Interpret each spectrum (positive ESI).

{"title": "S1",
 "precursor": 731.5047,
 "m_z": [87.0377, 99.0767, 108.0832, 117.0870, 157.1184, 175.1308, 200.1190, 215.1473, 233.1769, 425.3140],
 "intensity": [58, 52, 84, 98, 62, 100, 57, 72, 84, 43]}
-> Ion formula probably C41H73NaO7P+. Another ion of the same compound would help confirm this. Some main peaks are unassigned, so the spectrum may be mixed. It comes off at 6.1 min.

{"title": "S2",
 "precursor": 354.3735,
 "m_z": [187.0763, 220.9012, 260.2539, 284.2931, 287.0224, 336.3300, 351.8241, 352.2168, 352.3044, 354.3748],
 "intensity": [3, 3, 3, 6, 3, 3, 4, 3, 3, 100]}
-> Ion formula probably C23H48NO+. This scan alone may not settle the call. It comes off at 6.2 min.

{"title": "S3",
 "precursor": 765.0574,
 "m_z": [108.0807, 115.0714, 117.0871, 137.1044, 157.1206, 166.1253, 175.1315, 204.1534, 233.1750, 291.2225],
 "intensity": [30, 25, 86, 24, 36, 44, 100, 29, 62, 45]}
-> Fragments with one fitting formula: 108.0807 C7H10N+. It comes off at 6.2 min.

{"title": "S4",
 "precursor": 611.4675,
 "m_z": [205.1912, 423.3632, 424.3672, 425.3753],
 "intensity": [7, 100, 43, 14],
 "ann": ["", "C30H47O+", "", "C30H49O+"]}
-> C39H63O5+; most likely C39H62O5 as [M+H]+. No structure assigned. Likely class: Prenol lipids. It comes off at 6.2 min.

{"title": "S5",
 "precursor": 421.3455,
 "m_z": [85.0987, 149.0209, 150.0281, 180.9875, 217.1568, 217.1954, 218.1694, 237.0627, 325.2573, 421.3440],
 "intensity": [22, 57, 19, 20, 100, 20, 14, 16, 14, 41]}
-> Ion formula probably C30H45O+. This scan alone may not settle the call. Some main peaks are unassigned, so the spectrum may be mixed. It comes off at 6.2 min.

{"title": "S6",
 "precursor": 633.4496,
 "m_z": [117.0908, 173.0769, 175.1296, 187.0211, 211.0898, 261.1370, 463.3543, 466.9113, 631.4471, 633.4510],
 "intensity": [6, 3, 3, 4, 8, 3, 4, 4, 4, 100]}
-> Ion formula probably C39H62NaO5+. Another ion of the same compound would help confirm this. It comes off at 6.2 min.

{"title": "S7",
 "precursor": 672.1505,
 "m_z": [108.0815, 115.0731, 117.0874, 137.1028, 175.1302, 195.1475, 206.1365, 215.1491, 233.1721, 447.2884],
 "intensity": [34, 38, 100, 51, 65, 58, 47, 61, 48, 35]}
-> Fragments with one fitting formula: 108.0815 C7H10N+. It comes off at 6.2 min.

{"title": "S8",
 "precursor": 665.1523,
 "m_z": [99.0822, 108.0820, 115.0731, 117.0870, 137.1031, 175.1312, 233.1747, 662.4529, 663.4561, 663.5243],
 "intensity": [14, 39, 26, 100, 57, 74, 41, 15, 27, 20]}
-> Fragments with one fitting formula: 108.0820 C7H10N+. It comes off at 6.2 min.

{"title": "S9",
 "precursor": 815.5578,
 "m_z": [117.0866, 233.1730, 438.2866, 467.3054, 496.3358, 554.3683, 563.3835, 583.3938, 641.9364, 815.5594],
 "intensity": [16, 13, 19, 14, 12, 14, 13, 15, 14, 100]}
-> Ion formula probably C46H81NaO8P+. Another ion of the same compound would help confirm this. It comes off at 6.3 min.

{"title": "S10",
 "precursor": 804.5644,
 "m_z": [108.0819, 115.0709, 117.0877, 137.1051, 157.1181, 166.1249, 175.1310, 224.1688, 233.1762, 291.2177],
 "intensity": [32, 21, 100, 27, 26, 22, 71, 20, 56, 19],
 "ann": ["C7H10N+", "", "", "C8H13N2+", "", "", "C9H19O3+", "", "", ""]}
-> Ion formula probably C45H79N3O7P+. Another ion of the same compound would help confirm this. It comes off at 6.3 min.

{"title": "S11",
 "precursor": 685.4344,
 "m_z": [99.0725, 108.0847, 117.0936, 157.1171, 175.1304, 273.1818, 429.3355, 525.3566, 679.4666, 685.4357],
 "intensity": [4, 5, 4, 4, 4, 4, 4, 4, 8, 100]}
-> Ion formula C42H63NaO4P+; adduct and structure open. Another ion of the same compound would help confirm this. It comes off at 6.3 min.

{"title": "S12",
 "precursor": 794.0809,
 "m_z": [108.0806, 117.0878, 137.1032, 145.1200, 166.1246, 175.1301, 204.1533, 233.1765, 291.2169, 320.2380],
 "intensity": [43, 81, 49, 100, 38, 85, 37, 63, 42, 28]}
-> Fragments with one fitting formula: 108.0806 C7H10N+. It comes off at 6.3 min.

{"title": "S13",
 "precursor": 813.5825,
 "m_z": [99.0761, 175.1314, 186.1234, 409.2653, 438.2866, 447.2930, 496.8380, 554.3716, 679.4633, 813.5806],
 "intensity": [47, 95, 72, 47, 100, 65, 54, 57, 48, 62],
 "ann": ["", "C9H19O3+", "", "", "", "C25H45NaO3P+", "", "", "", "precursor"]}
-> Ion formula probably C47H83NaO7P+. Another ion of the same compound would help confirm this. It comes off at 6.4 min.

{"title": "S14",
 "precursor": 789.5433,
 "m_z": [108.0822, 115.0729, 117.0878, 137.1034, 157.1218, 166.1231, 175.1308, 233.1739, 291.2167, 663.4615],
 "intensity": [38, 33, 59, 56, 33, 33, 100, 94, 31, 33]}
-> Ion formula probably C46H78O8P+. Another ion of the same compound would help confirm this. Some main peaks are unassigned, so the spectrum may be mixed. It comes off at 6.4 min.

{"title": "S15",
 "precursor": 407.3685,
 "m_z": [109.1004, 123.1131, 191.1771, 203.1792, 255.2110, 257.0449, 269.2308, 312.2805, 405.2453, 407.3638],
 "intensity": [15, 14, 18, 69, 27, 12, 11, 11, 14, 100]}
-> Ion formula C30H47+; adduct and structure open. This scan alone may not settle the call. It comes off at 6.4 min.

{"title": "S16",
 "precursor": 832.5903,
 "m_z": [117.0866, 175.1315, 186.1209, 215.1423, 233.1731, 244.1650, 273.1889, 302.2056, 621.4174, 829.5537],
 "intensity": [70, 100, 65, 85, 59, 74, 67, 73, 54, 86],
 "ann": ["", "C9H19O3+", "", "C15H19O+", "C12H25O4+", "", "", "", "", ""]}
-> Tentatively the lipid PC 40:7 (C48H82NO8P, [M+H]+). This scan alone may not settle the call. It comes off at 6.5 min.

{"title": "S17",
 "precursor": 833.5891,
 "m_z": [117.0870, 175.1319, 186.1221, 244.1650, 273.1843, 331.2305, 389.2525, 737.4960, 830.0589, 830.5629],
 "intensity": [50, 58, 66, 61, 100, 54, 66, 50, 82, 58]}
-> Tentatively the lipid PC 40:7 (C48H82NO8P, [M+H]+). The selected precursor is its M+1 isotope peak. It comes off at 6.5 min.

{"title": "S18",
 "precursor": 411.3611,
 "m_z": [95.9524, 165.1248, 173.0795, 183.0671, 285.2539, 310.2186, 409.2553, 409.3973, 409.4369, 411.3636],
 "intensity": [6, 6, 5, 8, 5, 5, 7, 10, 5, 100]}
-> Ion formula probably C29H47O+. This scan alone may not settle the call. It comes off at 6.6 min.

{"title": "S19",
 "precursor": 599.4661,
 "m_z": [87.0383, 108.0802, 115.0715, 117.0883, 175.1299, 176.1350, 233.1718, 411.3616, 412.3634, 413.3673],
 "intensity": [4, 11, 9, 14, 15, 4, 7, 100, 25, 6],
 "ann": ["", "", "", "", "", "", "C12H25O4+", "C29H47O+", "", ""]}
-> Ion formula probably C38H63O5+. This scan alone may not settle the call. It comes off at 6.6 min.
Chance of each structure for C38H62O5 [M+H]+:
- CCC(CCC(C)C1CCC2C3C(=O)C=C4CC(OC(=O)CCCCCCCC(=O)O)CCC4(C)C3CCC12C)C(C)C (in silico): 0.10
- other: 0.90

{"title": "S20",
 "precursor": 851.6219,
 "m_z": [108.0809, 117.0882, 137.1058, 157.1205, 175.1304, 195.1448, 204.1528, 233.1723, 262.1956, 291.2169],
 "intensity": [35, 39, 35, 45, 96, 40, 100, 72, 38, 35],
 "ann": ["C7H10N+", "", "C8H13N2+", "C9H17O2+", "C9H19O3+", "", "", "C12H25O4+", "", ""]}
-> Ion formula probably C48H88N2O8P+. Another ion of the same compound would help confirm this. It comes off at 6.7 min.

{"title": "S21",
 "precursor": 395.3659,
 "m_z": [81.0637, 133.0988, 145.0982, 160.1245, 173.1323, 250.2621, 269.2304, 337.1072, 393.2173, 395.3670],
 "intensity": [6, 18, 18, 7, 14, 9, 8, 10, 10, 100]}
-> Ion formula probably C29H47+. This scan alone may not settle the call. It comes off at 6.7 min.

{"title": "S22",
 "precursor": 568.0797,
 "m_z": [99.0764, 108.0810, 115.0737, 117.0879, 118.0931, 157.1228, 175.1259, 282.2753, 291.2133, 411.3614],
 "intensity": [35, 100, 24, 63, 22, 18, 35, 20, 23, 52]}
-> Fragments with one fitting formula: 108.0810 C7H10N+. It comes off at 6.7 min.

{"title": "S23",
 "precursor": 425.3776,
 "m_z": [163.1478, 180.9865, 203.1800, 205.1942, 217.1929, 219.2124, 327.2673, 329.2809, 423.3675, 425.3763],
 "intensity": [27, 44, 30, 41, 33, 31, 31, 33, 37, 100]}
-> Ion formula probably C30H49O+. It comes off at 6.7 min.

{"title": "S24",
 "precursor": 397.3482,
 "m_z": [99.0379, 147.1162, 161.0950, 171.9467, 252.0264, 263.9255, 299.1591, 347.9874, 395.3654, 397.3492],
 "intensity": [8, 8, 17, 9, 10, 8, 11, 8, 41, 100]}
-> Ion formula probably C28H45O+. This scan alone may not settle the call. It comes off at 6.8 min.

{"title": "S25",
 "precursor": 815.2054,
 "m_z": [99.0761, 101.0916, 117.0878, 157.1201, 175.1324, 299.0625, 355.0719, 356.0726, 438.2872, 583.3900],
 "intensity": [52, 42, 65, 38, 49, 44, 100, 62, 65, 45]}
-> Likely siloxane background ion. This scan alone may not settle the call. It comes off at 6.8 min.

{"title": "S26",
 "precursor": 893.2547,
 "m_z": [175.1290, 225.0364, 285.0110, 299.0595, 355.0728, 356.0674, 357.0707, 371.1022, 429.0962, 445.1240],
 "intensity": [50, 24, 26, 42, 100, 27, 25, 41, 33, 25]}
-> Likely siloxane background ion. This scan alone may not settle the call. It comes off at 6.8 min.

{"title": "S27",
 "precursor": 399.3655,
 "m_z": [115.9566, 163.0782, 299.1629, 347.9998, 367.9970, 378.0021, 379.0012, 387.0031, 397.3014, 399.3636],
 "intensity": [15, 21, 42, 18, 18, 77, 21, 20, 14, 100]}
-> Ion formula probably C28H47O+. This scan alone may not settle the call. It comes off at 7.0 min.

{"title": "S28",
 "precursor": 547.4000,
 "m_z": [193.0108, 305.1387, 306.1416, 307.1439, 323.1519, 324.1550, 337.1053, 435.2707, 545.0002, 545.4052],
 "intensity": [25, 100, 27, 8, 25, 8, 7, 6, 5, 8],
 "ann": ["C9H5O5+", "C17H21O5+", "", "", "", "", "", "C25H39O6+", "", ""]}
-> C33H55O6+; most likely C33H54O6 as [M+H]+. No structure assigned. Likely class: Benzene and substituted derivatives. It comes off at 7.2 min.
Chance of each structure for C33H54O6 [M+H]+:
- Tris(2-ethylhexyl)trimellitate, CCCCC(CC)COC(=O)c1ccc(C(=O)OCC(CC)CCCC)c(C(=O)OCC(CC)CCCC)c1: 0.30
- trioctyl benzene-1,2,4-tricarboxylate, CCCCCCCCOC(=O)c1ccc(C(=O)OCCCCCCCC)c(C(=O)OCCCCCCCC)c1: 0.14
- tris(6-methylheptyl) benzene-1,2,4-tricarboxylate, CC(C)CCCCCOC(=O)c1ccc(C(=O)OCCCCCC(C)C)c(C(=O)OCCCCCC(C)C)c1: 0.09
- trioctan-2-yl benzene-1,2,4-tricarboxylate, CCCCCCC(C)OC(=O)c1ccc(C(=O)OC(C)CCCCCC)c(C(=O)OC(C)CCCCCC)c1: 0.04
- other: 0.43

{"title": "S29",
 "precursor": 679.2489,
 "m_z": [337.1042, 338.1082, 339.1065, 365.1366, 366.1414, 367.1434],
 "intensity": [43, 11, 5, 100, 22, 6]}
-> Tentative formulas, best first: C29H43O18+ 0.10. It comes off at 7.3 min.

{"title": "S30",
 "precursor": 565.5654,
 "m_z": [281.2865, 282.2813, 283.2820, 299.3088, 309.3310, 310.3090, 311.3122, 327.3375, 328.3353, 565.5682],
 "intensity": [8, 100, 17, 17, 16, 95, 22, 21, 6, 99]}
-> Ion formula C36H73N2O2+; adduct and structure open. This scan alone may not settle the call. It comes off at 7.4 min.

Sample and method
Sample origin: Homo sapiens
MS platform: maXis
Study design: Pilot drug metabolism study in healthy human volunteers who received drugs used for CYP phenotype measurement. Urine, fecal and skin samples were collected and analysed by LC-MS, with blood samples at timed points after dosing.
Sample metadata: clinical group: healthy; material: skin
Dataset: DrugMetabolism
